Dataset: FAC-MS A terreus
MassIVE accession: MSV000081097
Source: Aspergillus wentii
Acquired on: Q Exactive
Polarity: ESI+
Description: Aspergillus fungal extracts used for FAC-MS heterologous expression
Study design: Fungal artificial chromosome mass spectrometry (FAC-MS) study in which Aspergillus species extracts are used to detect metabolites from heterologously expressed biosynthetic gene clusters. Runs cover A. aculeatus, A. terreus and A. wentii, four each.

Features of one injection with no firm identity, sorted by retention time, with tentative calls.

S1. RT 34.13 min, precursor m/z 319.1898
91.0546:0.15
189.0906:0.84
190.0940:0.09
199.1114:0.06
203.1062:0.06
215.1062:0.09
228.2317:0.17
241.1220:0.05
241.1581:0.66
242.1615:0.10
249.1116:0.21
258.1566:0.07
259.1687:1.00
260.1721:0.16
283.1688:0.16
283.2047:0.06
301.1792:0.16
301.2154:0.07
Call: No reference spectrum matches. Formula: undetermined. Low-mass fragments fit 91.0546 C7H7+.

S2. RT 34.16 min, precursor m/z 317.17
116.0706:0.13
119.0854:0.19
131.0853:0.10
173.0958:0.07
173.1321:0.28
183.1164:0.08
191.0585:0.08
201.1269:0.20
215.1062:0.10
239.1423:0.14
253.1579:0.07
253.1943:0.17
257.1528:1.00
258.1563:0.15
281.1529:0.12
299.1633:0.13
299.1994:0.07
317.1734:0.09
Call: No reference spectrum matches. Formula: undetermined. Low-mass fragments fit 173.1321 C13H17+, 119.0854 C9H11+, 116.0706 C5H10NO2+.

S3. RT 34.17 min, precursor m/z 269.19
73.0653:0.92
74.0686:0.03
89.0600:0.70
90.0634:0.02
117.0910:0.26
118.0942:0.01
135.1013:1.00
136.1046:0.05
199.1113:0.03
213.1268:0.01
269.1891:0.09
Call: The ion at 135.1013 would be the monomer if this is a proton-bound dimer. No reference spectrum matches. Formula: undetermined. Low-mass fragments fit 135.1013 C6H15O3+.

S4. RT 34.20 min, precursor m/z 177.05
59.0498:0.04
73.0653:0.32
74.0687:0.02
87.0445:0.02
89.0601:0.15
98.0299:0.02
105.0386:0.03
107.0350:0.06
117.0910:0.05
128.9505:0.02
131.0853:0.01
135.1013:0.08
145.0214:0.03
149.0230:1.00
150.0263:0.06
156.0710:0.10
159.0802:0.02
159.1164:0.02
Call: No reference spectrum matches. Formula: undetermined. Low-mass fragments fit 107.0350 C4H3N4+.

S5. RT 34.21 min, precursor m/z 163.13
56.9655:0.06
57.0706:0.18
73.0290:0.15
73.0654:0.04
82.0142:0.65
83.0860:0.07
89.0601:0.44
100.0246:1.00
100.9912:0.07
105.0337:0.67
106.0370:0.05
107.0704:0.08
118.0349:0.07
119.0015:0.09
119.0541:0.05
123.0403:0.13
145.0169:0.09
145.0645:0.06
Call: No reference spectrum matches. Formula: undetermined. Low-mass fragments fit 89.0601 C4H9O2+.

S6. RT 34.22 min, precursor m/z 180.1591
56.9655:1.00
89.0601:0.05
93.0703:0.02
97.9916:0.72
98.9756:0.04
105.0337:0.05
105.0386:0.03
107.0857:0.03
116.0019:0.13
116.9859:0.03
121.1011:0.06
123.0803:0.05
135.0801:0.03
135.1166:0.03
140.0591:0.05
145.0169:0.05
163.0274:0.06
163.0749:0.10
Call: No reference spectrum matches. Formula: undetermined.

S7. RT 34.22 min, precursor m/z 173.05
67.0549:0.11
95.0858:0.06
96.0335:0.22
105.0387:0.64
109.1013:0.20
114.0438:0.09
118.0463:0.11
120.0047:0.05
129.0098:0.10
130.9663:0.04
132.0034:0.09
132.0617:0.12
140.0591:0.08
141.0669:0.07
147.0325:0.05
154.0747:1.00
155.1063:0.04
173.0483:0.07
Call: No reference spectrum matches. Formula: undetermined. Low-mass fragments fit 95.0858 C7H11+.

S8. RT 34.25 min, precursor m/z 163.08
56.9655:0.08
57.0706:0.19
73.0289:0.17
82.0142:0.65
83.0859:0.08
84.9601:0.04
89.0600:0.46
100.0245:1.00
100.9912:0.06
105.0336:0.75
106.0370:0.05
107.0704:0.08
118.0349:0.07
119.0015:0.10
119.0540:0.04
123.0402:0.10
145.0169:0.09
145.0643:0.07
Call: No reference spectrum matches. Formula: undetermined. Low-mass fragments fit 89.0600 C4H9O2+.

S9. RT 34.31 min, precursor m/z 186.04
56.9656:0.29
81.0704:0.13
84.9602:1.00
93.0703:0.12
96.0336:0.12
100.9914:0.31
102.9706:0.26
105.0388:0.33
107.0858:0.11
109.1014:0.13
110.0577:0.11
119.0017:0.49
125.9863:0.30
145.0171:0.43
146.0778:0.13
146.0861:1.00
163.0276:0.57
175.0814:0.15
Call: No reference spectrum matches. Formula: undetermined.

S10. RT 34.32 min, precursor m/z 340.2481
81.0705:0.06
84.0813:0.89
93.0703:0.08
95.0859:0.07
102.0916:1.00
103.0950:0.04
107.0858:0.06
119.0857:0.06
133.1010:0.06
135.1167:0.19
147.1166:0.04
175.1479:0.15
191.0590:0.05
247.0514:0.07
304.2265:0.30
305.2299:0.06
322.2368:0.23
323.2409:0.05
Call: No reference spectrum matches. Formula: undetermined. Low-mass fragments fit 135.1167 C10H15+, 133.1010 C10H13+, 119.0857 C9H11+, 107.0858 C8H11+, 102.0916 C5H12NO+, 95.0859 C7H11+.

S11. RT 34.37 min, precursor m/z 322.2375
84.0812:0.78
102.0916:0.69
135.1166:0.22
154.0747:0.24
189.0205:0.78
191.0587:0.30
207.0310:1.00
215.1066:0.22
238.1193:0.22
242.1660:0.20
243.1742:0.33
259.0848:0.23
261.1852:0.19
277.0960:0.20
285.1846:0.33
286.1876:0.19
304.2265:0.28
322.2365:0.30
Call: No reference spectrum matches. Formula: undetermined. Low-mass fragments fit 135.1166 C10H15+, 102.0916 C5H12NO+.

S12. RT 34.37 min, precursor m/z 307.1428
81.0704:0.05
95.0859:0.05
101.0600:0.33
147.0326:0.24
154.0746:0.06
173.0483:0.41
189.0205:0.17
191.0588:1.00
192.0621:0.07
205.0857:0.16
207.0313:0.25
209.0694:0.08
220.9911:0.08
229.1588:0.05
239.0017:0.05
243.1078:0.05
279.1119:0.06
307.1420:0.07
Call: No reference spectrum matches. Formula: undetermined. Low-mass fragments fit 101.0600 C5H9O2+, 95.0859 C7H11+.

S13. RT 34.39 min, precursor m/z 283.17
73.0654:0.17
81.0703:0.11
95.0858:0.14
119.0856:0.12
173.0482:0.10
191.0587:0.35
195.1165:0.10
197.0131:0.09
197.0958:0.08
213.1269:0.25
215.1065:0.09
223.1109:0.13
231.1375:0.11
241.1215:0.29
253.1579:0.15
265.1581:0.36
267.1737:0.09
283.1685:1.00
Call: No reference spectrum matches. Formula: undetermined. Low-mass fragments fit 119.0856 C9H11+, 95.0858 C7H11+.

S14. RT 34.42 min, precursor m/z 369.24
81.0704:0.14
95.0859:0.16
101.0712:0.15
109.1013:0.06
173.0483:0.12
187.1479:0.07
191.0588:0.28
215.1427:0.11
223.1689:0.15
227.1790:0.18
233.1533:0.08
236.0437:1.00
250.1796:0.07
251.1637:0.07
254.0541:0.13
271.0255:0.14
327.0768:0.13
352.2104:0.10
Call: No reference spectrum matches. Formula: undetermined. Low-mass fragments fit 109.1013 C8H13+, 101.0712 C4H9N2O+, 95.0859 C7H11+.

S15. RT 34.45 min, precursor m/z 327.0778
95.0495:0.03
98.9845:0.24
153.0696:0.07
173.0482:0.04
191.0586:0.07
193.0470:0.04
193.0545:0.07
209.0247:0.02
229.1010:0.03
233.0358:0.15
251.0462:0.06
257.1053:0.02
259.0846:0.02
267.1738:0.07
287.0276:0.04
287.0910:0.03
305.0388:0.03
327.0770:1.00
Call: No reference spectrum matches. Formula: undetermined. Low-mass fragments fit 95.0495 C6H7O+.
